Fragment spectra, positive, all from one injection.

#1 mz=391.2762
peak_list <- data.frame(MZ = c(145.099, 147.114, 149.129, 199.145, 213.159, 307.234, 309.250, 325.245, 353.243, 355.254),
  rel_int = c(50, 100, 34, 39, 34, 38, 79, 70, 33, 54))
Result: Losses from the precursor: 2 H2O to 355.254. No confident formula. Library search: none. tR 8.1 min.

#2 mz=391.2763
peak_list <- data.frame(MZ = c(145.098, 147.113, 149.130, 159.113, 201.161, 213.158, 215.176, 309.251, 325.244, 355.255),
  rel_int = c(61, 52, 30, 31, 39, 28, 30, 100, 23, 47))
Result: Losses from the precursor: 2 H2O to 355.255. No confident formula. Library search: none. tR 8.2 min.

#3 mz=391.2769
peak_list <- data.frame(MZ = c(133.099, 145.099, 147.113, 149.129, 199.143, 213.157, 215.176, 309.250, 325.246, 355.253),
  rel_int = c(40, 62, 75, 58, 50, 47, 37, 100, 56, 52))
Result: Losses from the precursor: 2 H2O to 355.253. No confident formula. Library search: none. tR 8.2 min.

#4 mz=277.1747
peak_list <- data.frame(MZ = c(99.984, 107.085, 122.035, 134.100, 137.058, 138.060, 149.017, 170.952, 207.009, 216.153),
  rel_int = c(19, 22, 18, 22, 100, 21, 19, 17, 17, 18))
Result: Tentative formulas, best first: C12H25N2O5+ 0.10. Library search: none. tR 8.5 min.

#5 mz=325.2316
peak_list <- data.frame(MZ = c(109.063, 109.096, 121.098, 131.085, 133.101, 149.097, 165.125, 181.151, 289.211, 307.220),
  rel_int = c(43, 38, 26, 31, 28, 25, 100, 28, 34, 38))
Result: Losses from the precursor: H2O to 307.220, 2 H2O to 289.211. No confident formula. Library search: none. tR 9.0 min.

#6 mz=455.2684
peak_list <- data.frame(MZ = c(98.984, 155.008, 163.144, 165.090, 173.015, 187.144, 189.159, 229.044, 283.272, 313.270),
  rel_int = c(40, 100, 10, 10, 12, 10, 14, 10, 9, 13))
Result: No confident formula. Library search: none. tR 9.3 min.

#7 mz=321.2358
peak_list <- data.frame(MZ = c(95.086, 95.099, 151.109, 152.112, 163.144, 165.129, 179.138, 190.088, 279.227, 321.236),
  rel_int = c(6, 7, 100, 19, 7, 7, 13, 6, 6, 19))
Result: Tentative formulas, best first: C15H33N2O5+ 0.09. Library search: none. tR 9.4 min.

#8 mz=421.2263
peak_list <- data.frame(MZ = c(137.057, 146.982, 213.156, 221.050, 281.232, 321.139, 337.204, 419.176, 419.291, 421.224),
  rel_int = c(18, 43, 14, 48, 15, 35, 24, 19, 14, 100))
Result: No confident formula. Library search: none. tR 9.7 min.

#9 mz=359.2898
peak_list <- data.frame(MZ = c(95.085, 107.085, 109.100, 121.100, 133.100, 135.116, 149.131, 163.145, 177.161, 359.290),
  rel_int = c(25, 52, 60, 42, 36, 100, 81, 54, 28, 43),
  assignment = c("C7H11+", "C8H11+", "C8H13+", "C9H13+", "C10H13+", "C10H15+", "C11H17+", NA, NA, NA))
Result: Likely Lithocholic acid, CC(CCC(=O)O)C1CCC2C3CCC4CC(O)CCC4(C)C3CCC12C or a close isomer (C24H40O3, [M+H-H2O]+). Likely class: Steroids and steroid derivatives. This scan alone may not settle the call. Confidence 0.77. tR 9.8 min.
Candidates, with the chance of each: Lithocholic acid, CC(CCC(=O)O)C1CCC2C3CCC4CC(O)CCC4(C)C3CCC12C as [M+H-H2O]+ 0.43; CC(CCC(=O)O)C1CCC2C3C=CC4CCCCC4(C)C3CCC12C as [M+H]+ 0.05; CC(CCC(=O)O)C1CCC2C3CCC4CCCC(O)C4(C)C3CCC12C as [M+H-H2O]+ 0.05; CC(CCC(=O)O)C1CCC2C3CC(O)C4CCCCC4(C)C3CCC12C as [M+H-H2O]+ 0.03; none of these 0.44

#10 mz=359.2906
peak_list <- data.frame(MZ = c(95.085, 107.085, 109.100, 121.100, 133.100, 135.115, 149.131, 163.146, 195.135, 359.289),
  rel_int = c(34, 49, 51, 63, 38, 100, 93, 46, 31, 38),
  assignment = c("C7H11+", "C8H11+", "C8H13+", "C9H13+", "C10H13+", "C10H15+", NA, NA, NA, NA))
Result: Likely Lithocholic acid, CC(CCC(=O)O)C1CCC2C3CCC4CC(O)CCC4(C)C3CCC12C or a close isomer (C24H40O3, [M+H-H2O]+). Likely class: Steroids and steroid derivatives. This scan alone may not settle the call. Confidence 0.72. tR 10.0 min.
Candidates, with the chance of each: Lithocholic acid, CC(CCC(=O)O)C1CCC2C3CCC4CC(O)CCC4(C)C3CCC12C as [M+H-H2O]+ 0.39; CC(CCC(=O)O)C1CCC2C3C=CC4CCCCC4(C)C3CCC12C as [M+H]+ 0.05; CC(CCC(=O)O)C1CCC2C3CCC4CCCC(O)C4(C)C3CCC12C as [M+H-H2O]+ 0.04; CC(CCC(=O)O)C1CCC2C3CC(O)C4CCCCC4(C)C3CCC12C as [M+H-H2O]+ 0.03; none of these 0.49

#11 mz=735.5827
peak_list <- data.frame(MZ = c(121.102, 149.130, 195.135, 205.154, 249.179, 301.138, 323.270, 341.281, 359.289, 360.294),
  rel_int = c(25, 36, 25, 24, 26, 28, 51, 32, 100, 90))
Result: Best ion formula, uncertain: C48H79O5+. This scan alone may not settle the call. Much of the strong signal is not assigned to this ion. tR 10.0 min.

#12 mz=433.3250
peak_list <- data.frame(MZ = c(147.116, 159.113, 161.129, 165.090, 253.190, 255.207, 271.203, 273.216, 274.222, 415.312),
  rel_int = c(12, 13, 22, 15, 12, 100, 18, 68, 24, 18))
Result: Losses from the precursor: H2O to 415.312. No confident formula. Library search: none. tR 10.0 min.

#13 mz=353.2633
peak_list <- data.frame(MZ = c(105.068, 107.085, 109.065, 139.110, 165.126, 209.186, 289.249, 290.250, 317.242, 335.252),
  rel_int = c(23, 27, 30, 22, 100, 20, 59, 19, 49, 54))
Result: Losses from the precursor: H2O to 335.252, 2 H2O to 317.242, CH2O2 + H2O to 289.249. No confident formula. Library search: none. tR 10.1 min.

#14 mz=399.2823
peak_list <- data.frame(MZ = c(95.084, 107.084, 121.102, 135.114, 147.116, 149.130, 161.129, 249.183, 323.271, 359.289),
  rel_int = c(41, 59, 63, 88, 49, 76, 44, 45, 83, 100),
  assignment = c(NA, NA, "C9H13+", NA, NA, NA, NA, NA, NA, NA))
Result: Likely Lithocholic acid, CC(CCC(=O)O)C1CCC2C3CCC4CC(O)CCC4(C)C3CCC12C or a close isomer (C24H40O3, [M+Na]+). This scan alone may not settle the call. Confidence 0.75. tR 10.1 min.
Candidates for C24H40O3 [M+Na]+, with the chance of each: Lithocholic acid, CC(CCC(=O)O)C1CCC2C3CCC4CC(O)CCC4(C)C3CCC12C 0.41; CC(CCC(=O)O)C1CCC2C3CCC4CCCCC4(C)C3C(O)CC12C 0.08; 7alpha-Hydroxy-5beta-cholan-24-oic Acid, CC(CCC(=O)O)C1CCC2C3C(O)CC4CCCCC4(C)C3CCC12C 0.07; CC(CCC(=O)O)C1CCC2C3CC(O)C4CCCCC4(C)C3CCC12C 0.03; CC(CCC(=O)O)C1CCC2C3CCC4CC(O)CCC4C3CCCC12C 0.03; none of these 0.38

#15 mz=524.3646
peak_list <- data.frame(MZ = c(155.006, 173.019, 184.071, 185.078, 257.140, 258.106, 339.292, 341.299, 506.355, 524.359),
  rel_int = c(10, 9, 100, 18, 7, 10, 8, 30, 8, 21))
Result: Composition C26H55NO7P+; not identified further. This scan alone may not settle the call. tR 10.1 min.

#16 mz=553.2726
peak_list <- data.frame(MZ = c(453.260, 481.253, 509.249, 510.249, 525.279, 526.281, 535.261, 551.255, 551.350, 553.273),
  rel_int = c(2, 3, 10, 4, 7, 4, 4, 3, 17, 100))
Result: Losses from the precursor: H2O to 535.261, CO to 525.279. No confident formula. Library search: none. tR 10.2 min.

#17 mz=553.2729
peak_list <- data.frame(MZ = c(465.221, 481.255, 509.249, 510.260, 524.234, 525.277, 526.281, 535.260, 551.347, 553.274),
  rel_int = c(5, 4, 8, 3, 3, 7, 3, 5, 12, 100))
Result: Losses from the precursor: H2O to 535.260, CO to 525.277. No confident formula. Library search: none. tR 10.2 min.

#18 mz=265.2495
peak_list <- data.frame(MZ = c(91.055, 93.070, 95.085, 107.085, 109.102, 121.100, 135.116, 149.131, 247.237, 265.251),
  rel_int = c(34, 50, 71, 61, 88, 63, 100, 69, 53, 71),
  assignment = c("C7H7+", "C7H9+", "C7H11+", "C8H11+", "C8H13+", "C9H13+", "C10H15+", "C11H17+", NA, "C18H33O+ precursor"))
Result: Composition C18H33O+; not identified further. Likely class: Fatty Acyls. Confidence 1.00. tR 10.3 min.

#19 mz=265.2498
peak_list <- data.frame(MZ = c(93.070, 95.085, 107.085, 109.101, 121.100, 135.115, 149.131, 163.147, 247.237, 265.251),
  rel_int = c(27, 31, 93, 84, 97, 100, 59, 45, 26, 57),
  assignment = c("C7H9+", "C7H11+", "C8H11+", "C8H13+", "C9H13+", NA, "C11H17+", "C12H19+", NA, "C18H33O+ precursor"))
Result: Best ion formula, uncertain: C18H33O+. Confidence 0.80. tR 10.3 min.

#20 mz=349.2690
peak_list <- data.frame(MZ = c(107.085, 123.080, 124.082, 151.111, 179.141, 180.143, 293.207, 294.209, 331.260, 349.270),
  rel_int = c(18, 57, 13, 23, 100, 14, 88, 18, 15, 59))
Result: Composition C22H37O3+; not identified further. This scan alone may not settle the call. Much of the strong signal is not assigned to this ion. tR 10.5 min.

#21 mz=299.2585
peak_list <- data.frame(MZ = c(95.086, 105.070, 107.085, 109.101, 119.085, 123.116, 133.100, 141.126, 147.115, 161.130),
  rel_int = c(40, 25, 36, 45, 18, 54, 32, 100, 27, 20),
  assignment = c("C7H11+", "C8H9+", "C8H11+", "C8H13+", "C9H11+", "C9H15+", "C10H13+", "C9H17O+", "C11H15+", NA))
Result: [M+H]+ of C18H34O3; best candidate, uncertain: 10-Oxooctadecanoic acid, CCCCCCCCC(=O)CCCCCCCCC(=O)O. This scan alone may not settle the call. Confidence 0.57. tR 10.7 min.
Candidates for C18H34O3 [M+H]+, with the chance of each: 10-Oxooctadecanoic acid, CCCCCCCCC(=O)CCCCCCCCC(=O)O 0.57; FA 18:1+1O, CCCCCCCCC1OC1CCCCCCCC(=O)O 0.03; none of these 0.40

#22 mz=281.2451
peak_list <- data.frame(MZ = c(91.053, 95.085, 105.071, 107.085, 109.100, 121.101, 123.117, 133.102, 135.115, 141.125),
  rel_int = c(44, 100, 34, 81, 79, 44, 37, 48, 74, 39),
  assignment = c("C7H7+", "C7H11+", "C8H9+", "C8H11+", "C8H13+", "C9H13+", "C9H15+", "C10H13+", "C10H15+", NA))
Result: Composition C18H33O2+; not identified further. This scan alone may not settle the call. Confidence 0.98. tR 10.7 min.

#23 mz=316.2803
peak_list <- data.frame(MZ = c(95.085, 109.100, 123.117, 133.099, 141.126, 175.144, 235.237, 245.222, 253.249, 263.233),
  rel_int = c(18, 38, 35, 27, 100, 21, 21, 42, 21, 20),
  assignment = c("C7H11+", "C8H13+", "C9H15+", NA, "C9H17O+", NA, NA, NA, NA, NA))
Result: Best ion formula, uncertain: C18H38NO3+. This scan alone may not settle the call. Confidence 0.82. tR 10.8 min.

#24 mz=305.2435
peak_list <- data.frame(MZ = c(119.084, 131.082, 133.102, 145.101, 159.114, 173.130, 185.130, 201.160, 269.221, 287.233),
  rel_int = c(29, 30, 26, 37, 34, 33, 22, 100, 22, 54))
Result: Composition C20H33O2+; not identified further. This scan alone may not settle the call. Much of the strong signal is not assigned to this ion. tR 10.9 min.

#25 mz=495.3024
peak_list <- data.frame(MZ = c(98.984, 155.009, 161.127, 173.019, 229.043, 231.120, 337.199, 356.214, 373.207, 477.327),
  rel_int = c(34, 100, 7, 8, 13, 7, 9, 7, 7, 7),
  assignment = c("H4O4P+", "C3H8O5P+", NA, NA, NA, NA, NA, NA, NA, NA))
Result: A weak lead: LPG O-18:2, C24H47O8P, [M+H]+. This scan alone may not settle the call. Confidence 0.52. tR 10.9 min.

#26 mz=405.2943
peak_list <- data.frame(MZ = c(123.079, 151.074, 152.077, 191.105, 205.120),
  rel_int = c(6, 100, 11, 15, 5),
  assignment = c("C8H11O+", "C9H11O2+", NA, "C12H15O2+", "C13H17O2+"))
Result: Likely 11'-Carboxy-gamma-chromanol, Cc1c(O)cc2c(c1C)OC(C)(CCCC(C)CCCC(C)CCC(=O)O)CC2 or a close isomer (C25H40O4, [M+H]+). Likely class: Prenol lipids. Confidence 0.70. tR 11.1 min.
Candidates for C25H40O4 [M+H]+, with the chance of each: 11'-Carboxy-gamma-chromanol, Cc1c(O)cc2c(c1C)OC(C)(CCCC(C)CCCC(C)CCC(=O)O)CC2 0.70; none of these 0.30

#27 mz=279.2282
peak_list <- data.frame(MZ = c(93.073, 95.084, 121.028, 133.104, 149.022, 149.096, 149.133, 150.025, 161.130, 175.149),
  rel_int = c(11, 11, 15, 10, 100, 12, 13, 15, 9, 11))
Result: Composition C18H31O2+; not identified further. This scan alone may not settle the call. Much of the strong signal is not assigned to this ion. tR 11.2 min.

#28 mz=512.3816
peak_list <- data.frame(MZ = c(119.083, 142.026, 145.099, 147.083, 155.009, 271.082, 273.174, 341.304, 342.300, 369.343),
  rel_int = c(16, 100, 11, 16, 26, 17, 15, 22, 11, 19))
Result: Best ion formula, uncertain: C29H55NO4P+. This scan alone may not settle the call. tR 11.3 min.

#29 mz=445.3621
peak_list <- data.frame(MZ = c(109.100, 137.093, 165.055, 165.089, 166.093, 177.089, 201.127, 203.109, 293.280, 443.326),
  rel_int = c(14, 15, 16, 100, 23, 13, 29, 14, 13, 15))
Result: Composition C29H49O3+; not identified further. This scan alone may not settle the call. Much of the strong signal is not assigned to this ion. tR 11.4 min.

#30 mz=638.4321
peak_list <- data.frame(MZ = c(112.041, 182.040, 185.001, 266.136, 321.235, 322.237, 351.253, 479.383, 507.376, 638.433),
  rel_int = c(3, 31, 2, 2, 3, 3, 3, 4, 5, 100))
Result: By mass alone: 112.041 C5H6NO2+. Tentative formulas, best first: C32H65NO9P+ 0.19. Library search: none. tR 11.4 min.

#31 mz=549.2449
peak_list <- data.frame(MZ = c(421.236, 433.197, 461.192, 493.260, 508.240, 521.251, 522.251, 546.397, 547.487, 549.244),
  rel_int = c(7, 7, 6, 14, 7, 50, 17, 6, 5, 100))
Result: Losses from the precursor: CO to 521.251. No confident formula. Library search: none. tR 11.5 min.

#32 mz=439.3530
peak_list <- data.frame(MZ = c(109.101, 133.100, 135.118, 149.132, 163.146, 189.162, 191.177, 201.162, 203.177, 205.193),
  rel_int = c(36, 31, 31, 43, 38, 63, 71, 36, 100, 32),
  assignment = c("C8H13+", "C10H13+", "C10H15+", "C11H17+", "C12H19+", "C14H21+", NA, "C15H21+", "C15H23+", "C15H25+"))
Result: C30H47O2+; most likely C30H48O3 as [M+H-H2O]+. No structure assigned. Likely class: Prenol lipids. This scan alone may not settle the call. Confidence 0.87. tR 11.5 min.
Candidates, with the chance of each: Oleanolic acid, CC1(C)CCC2(C(=O)O)CCC3(C)C(=CCC4C5(C)CCC(O)C(C)(C)C5CCC43C)C2C1 as [M+H-H2O]+ 0.19; Katonic acid, CC1(C(=O)O)CCC2(C)CCC3(C)C(=CCC4C5(C)CCC(O)C(C)(C)C5CCC43C)C2C1 as [M+H-H2O]+ 0.10; Betulinic Acid, C=C(C)C1CCC2(C(=O)O)CCC3(C)C(CCC4C5(C)CCC(O)C(C)(C)C5CCC43C)C12 as [M+H-H2O]+ 0.07; Ursolic acid, CC1CCC2(C(=O)O)CCC3(C)C(=CCC4C5(C)CCC(O)C(C)(C)C5CCC43C)C2C1C as [M+H-H2O]+ 0.07; CC1(C)CCC2(C(=O)O)CCC3(C)C(=CCC4C5(C)CC=CC(C)(C)C5CCC43C)C2C1 as [M+H]+ 0.07; none of these 0.50

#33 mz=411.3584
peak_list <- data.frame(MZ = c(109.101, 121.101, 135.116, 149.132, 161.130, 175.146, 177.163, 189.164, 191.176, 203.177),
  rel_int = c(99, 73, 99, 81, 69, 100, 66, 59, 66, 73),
  assignment = c("C8H13+", "C9H13+", "C10H15+", "C11H17+", NA, NA, "C13H21+", "C14H21+", NA, "C15H23+"))
Result: C29H47O+; most likely C29H46O as [M+H]+. No structure assigned. Confidence 0.81. tR 12.0 min.
Candidates for C29H46O [M+H]+, with the chance of each: CC1(C)CCC2CCC3(C)C(=CCC4C5(C)CCC(=O)C(C)(C)C5CCC43C)C2C1 0.29; CC1CCC2(C)CCC3(C)C(=CCC4C5(C)CCC(=O)C(C)C5CCC43C)C2C1C 0.03; none of these 0.68

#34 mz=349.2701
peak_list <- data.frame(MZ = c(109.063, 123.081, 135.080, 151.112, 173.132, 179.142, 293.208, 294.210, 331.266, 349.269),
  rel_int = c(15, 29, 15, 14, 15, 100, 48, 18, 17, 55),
  assignment = c("C7H9O+", "C8H11O+", "C9H11O+", "C10H15O+", "C13H17+", "C12H19O+", "C18H29O3+ (C4H8 lost)", NA, "C22H35O2+ (H2O lost)", NA))
Result: C22H37O3+; most likely C22H36O3 as [M+H]+. No structure assigned. This scan alone may not settle the call. Confidence 0.71. tR 12.0 min.
Candidates for C22H36O3 [M+H]+, with the chance of each: CCCC=Cc1oc(CCCCCCCCCCC(=O)O)c(C)c1C 0.20; 12,15-Epoxy-13,14-dimethyleicosa-10,12,14-trienoic acid, CCCCCc1oc(C=CCCCCCCCCC(=O)O)c(C)c1C 0.05; none of these 0.75

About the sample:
Organism: Homo sapiens
Acquired on: maXis
Study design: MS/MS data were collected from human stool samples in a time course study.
Material: stool
Method: maXis instrument, MS/MS
Data set: Human Stool Study from Human Stool
Repository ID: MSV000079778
